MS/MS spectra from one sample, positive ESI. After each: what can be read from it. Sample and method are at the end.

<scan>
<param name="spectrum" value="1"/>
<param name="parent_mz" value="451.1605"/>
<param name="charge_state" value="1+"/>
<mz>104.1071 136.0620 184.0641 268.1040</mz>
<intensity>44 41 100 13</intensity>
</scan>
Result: Small ions: 136.0620 C5H6N5+, 104.1071 C5H14NO+. Possible markers: 136.0620 (protonated adenine), 104.1071 (choline). No confident formula. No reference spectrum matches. RT = 1.3 min

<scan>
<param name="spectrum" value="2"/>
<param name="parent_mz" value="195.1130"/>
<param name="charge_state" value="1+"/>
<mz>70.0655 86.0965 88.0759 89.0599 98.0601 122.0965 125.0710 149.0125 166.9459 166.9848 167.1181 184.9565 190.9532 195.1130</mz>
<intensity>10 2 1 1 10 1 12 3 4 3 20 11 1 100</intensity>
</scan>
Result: Neutral losses: CO to 167.1181. Likely formula C10H14N2O2 ([M+H]+, ion C10H15N2O2+). Likely class: Carboxylic acids and derivatives. RT = 1.7 min.
Structure candidates for C10H14N2O2 [M+H]+, most likely first: 49% O=C1C2CCCN2C(=O)C2CCCN12 | 5% 3,6-dicyclopropylpiperazine-2,5-dione, O=C1NC(C2CC2)C(=O)NC1C1CC1 | 5% O=C1NC(C2CC2)C(=O)N2CCCC12 | 41% none of these

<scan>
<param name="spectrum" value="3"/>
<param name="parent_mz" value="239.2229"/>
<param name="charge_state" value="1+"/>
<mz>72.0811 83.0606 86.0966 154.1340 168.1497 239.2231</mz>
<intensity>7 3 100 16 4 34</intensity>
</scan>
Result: Ion formula probably C13H27N4+. RT = 0.9 min

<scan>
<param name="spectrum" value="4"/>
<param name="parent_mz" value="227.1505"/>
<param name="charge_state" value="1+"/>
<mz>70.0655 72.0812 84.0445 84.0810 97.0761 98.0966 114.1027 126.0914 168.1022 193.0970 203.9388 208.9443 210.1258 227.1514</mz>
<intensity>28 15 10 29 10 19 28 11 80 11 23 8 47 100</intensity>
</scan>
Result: Ion formula probably C10H19N4O2+. RT = 1.8 min

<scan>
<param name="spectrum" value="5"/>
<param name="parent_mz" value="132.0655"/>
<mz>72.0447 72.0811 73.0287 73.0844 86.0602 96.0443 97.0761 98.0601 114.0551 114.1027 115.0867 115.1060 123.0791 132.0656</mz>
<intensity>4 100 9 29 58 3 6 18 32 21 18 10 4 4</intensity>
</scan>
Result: Neutral losses: H2O to 114.0551, CH2O2 to 86.0602. Likely formula C5H9NO3 ([M+H]+, ion C5H10NO3+). RT = 1.0 min

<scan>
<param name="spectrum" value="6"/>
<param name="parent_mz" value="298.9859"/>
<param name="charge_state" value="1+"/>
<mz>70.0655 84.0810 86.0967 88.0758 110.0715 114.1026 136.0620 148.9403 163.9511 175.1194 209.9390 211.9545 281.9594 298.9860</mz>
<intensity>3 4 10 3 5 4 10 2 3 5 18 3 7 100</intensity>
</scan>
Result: Neutral losses: NH3 to 281.9594. Small ions: 86.0967 C5H12N+, 84.0810 C5H10N+, 70.0655 C4H8N+. Possible markers: 86.0967 (leucine or isoleucine immonium), 84.0810 (lysine or pipecolate immonium), 70.0655 (proline immonium). No confident formula. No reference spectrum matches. RT = 1.1 min

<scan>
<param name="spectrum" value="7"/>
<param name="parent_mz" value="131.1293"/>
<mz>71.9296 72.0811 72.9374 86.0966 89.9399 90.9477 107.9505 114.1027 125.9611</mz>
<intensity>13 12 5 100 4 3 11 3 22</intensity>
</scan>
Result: Composition C5H15N4+; not identified further. RT = 2.1 min

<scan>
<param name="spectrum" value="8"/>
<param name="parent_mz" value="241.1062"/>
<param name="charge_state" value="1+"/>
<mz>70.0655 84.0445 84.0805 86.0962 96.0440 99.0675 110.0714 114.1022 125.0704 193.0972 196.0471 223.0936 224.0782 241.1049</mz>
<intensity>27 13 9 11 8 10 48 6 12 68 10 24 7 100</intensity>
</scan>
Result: Composition C8H18KN4O2+; not identified further. Likely class: Carboxylic acids and derivatives. Another ion of the same compound would help confirm this. RT = 1.0 min

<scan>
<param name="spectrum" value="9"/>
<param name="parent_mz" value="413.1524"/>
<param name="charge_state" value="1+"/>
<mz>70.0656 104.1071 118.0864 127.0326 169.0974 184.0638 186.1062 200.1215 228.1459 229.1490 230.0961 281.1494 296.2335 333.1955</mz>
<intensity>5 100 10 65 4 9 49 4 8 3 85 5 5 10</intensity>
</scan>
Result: Neutral losses: SO3 to 333.1955. Small ions: 118.0864 C5H12NO2+, 104.1071 C5H14NO+, 70.0656 C4H8N+. Possible markers: 104.1071 (choline). No confident formula. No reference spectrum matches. RT = 1.2 min

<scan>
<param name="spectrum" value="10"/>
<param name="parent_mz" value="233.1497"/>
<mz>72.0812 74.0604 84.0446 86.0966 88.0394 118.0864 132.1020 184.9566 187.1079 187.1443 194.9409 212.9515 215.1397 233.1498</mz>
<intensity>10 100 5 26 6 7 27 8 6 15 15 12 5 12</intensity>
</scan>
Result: Neutral losses: CH2O2 to 187.1443. Likely formula C10H20N2O4 ([M+H]+, ion C10H21N2O4+). RT = 2.1 min.
Structure candidates for C10H20N2O4 [M+H]+, most likely first: 30% Threonylleucine, CC(C)CC(NC(=O)C(N)C(C)O)C(=O)O | 10% Thr-Ile, CCC(C)C(NC(=O)C(N)C(C)O)C(=O)O | 60% none of these

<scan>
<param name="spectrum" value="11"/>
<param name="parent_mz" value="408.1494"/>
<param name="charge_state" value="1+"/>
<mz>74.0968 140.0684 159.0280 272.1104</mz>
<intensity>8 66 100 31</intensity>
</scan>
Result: Small ions: 74.0968 C4H12N+. No confident formula. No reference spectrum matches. RT = 1.8 min

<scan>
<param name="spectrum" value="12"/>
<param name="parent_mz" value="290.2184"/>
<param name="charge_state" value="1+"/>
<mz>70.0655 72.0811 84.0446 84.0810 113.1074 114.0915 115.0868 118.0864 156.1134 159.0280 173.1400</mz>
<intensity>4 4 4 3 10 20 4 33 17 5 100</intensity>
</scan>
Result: Small ions: 156.1134 C7H14N3O+, 113.1074 C6H13N2+. No confident formula. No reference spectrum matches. RT = 1.3 min

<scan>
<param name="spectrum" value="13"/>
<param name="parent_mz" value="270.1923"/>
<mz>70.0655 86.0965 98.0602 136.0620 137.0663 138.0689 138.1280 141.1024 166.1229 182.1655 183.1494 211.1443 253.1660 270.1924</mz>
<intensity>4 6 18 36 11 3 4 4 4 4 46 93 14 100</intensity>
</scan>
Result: Neutral losses: NH3 to 253.1660. [M+H]+ of C12H23N5O2; a weak lead is cyclo(L-Leu-Arg), CC(C)CC1NC(=O)C(CCCNC(=N)N)NC1=O or something close to it. Likely class: Carboxylic acids and derivatives. RT = 2.6 min.
Structure candidates for C12H23N5O2 [M+H]+, most likely first: 25% cyclo(L-Leu-Arg), CC(C)CC1NC(=O)C(CCCNC(=N)N)NC1=O | 7% CCC(C)C1NC(=O)C(CCCNC(=N)N)NC1=O (in silico) | 68% none of these

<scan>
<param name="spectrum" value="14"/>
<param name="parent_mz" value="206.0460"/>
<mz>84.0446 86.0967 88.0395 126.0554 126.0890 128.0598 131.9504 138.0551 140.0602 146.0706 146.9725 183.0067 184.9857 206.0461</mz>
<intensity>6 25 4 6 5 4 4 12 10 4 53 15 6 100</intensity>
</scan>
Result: Neutral losses: C3H9N to 146.9725. Ion formula probably C5H13NNaO4S+. RT = 1.9 min.
Structure candidates for C5H13NO4S [M+Na]+, most likely first: 34% choline sulfate, C[N+](C)(C)CCOS(=O)(=O)[O-] | 3% CCCNCCOS(=O)(=O)O (in silico) | 63% none of these

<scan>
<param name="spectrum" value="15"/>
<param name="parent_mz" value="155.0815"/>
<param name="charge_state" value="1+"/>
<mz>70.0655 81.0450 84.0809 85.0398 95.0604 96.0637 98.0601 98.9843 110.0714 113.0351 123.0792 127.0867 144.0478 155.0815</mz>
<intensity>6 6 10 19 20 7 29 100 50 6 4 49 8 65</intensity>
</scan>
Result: Neutral losses: CO to 127.0867, C2H4O2 to 95.0604. Composition C7H11N2O2+; not identified further. Possibly formed in the source. RT = 1.1 min

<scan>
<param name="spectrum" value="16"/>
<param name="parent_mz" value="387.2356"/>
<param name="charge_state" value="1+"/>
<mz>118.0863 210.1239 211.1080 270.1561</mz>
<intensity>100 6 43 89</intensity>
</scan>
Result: Small ions: 118.0863 C5H12NO2+. No confident formula. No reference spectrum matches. RT = 1.7 min

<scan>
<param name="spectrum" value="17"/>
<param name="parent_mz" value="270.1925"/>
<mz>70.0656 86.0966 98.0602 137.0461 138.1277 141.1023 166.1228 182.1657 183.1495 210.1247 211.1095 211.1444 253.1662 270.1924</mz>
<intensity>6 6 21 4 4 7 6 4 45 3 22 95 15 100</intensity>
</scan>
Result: Neutral losses: NH3 to 253.1662. [M+H]+ of C12H23N5O2; a weak lead is cyclo(L-Leu-Arg), CC(C)CC1NC(=O)C(CCCNC(=N)N)NC1=O or something close to it. Likely class: Carboxylic acids and derivatives. RT = 1.8 min.
Structure candidates for C12H23N5O2 [M+H]+, most likely first: 26% cyclo(L-Leu-Arg), CC(C)CC1NC(=O)C(CCCNC(=N)N)NC1=O | 7% CCC(C)C1NC(=O)C(CCCNC(=N)N)NC1=O (in silico) | 67% none of these

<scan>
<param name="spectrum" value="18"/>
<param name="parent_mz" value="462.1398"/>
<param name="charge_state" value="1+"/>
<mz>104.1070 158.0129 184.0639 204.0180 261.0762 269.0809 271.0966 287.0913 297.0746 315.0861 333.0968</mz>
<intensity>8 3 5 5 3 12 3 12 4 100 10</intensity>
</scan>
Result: Neutral losses: C5H7NO3 to 333.0968. Small ions: 104.1070 C5H14NO+. No confident formula. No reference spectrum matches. RT = 1.4 min

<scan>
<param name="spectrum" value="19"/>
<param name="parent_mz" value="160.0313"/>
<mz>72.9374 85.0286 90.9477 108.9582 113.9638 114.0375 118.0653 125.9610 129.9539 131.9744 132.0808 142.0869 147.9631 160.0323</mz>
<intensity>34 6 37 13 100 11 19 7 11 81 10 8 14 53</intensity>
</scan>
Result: Likely inorganic or metal-containing ion. RT = 2.1 min

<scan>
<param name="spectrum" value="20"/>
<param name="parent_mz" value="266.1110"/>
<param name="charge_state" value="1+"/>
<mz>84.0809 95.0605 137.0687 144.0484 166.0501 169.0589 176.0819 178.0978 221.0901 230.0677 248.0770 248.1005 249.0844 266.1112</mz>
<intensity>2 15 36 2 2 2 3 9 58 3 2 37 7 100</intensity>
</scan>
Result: Neutral losses: NH3 to 249.0844, H2O to 248.1005, CH3NO to 221.0901, C5H7NO3 to 137.0687. Likely formula C10H17N3O4 ([M+Na]+, ion C10H17N3NaO4+). Likely class: Carboxylic acids and derivatives. RT = 1.7 min

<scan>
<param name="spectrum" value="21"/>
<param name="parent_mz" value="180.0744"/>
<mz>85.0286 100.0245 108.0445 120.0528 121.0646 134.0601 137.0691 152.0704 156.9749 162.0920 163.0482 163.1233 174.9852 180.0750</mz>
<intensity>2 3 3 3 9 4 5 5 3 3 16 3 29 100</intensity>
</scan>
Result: Neutral losses: NH3 to 163.0482, HNCO to 137.0691. Small ions: 85.0286 C4H5O2+. No confident formula. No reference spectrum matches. RT = 2.2 min

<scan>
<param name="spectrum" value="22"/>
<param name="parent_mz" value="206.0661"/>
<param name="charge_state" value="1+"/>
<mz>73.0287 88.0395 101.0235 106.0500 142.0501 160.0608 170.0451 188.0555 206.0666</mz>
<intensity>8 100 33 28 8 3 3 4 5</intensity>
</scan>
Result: Likely O-succinyl-serine, NC(COC(=O)CCC(=O)O)C(=O)O (C7H11NO6, [M+H]+). Likely class: Carboxylic acids and derivatives. RT = 1.5 min.
Structure candidates for C7H11NO6 [M+H]+, most likely first: 74% O-succinyl-serine, NC(COC(=O)CCC(=O)O)C(=O)O | 26% none of these

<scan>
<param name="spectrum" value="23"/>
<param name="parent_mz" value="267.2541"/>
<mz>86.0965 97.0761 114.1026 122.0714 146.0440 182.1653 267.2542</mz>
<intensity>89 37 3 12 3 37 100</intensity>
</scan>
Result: Likely formula C15H30N4 ([M+H]+, ion C15H31N4+). RT = 1.0 min

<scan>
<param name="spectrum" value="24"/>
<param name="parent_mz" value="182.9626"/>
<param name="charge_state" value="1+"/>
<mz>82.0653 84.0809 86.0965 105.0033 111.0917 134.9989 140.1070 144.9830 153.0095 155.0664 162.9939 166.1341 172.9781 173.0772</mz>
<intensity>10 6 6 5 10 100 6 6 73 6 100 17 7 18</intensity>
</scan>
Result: No confident formula. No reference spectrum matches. RT = 0.9 min

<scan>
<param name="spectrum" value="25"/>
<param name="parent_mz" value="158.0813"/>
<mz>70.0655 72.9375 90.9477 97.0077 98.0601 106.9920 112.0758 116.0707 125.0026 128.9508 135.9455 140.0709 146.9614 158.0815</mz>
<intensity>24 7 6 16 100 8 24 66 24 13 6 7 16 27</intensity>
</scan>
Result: Neutral losses: C2H2O to 116.0707, CH2O2 to 112.0758, C2H4O2 to 98.0601. Small ions: 116.0707 C5H10NO2+, 98.0601 C5H8NO+, 70.0655 C4H8N+. Possible markers: 70.0655 (proline immonium). Ranked ion formulas (unconfirmed): C7H12NO3+ 0.92. Top candidate: [M+H]+ of C7H11NO3. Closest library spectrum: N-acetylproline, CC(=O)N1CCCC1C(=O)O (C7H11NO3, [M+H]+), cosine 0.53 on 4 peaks; too weak to name it. RT = 2.7 min

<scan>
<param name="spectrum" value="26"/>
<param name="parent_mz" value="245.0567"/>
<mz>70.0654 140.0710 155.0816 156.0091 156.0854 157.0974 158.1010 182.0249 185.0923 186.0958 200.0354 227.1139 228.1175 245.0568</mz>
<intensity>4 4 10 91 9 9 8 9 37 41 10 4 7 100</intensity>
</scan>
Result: Neutral losses: CH3NO to 200.0354. [M+Na]+ of C7H14N2O4S; best candidate, uncertain: Cystathionine, NC(CCSCC(N)C(=O)O)C(=O)O. RT = 1.0 min.
Structure candidates for C7H14N2O4S [M+Na]+, most likely first: 56% Cystathionine, NC(CCSCC(N)C(=O)O)C(=O)O | 44% none of these

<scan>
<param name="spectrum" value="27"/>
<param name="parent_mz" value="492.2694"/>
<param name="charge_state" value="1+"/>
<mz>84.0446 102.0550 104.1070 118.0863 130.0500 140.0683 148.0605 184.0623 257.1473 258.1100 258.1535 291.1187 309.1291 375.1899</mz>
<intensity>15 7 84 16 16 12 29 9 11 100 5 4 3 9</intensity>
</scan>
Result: Small ions: 130.0500 C5H8NO3+, 118.0863 C5H12NO2+, 104.1070 C5H14NO+. Possible markers: 104.1070 (choline). No confident formula. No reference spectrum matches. RT = 1.2 min

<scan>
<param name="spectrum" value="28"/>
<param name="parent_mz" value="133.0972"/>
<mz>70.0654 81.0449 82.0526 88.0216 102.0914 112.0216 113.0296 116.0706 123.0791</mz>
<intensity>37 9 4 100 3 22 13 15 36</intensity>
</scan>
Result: Neutral losses: NH3 to 116.0706. Composition C5H13N2O2+; not identified further. Another ion of the same compound would help confirm this. Much of the strong signal is not assigned to this ion. RT = 1.0 min

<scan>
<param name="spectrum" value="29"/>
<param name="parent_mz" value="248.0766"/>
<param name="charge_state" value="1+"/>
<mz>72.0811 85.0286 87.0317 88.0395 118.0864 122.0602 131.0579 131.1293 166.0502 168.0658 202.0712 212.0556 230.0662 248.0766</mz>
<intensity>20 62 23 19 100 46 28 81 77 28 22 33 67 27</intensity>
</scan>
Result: Neutral losses: H2O to 230.0662, 2 H2O to 212.0556, CH2O2 to 202.0712. Likely formula C9H13NO7 ([M+H]+, ion C9H14NO7+). RT = 1.7 min

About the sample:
Sample origin: Ampelomyces
MS platform: Q Exactive
Preparation in this study: Extraction with methanol-water (1:1), amitriptyline internal standard, Scherzo column, Q Exactive, positive electrospray ionization.
Sample: time: 24 h; method: Scherzo column, positive ESI, Q Exactive; extract: methanol-water (1:1); material: fungal Mycelia
Project: Tomato Endophyte Positive Mode
Repository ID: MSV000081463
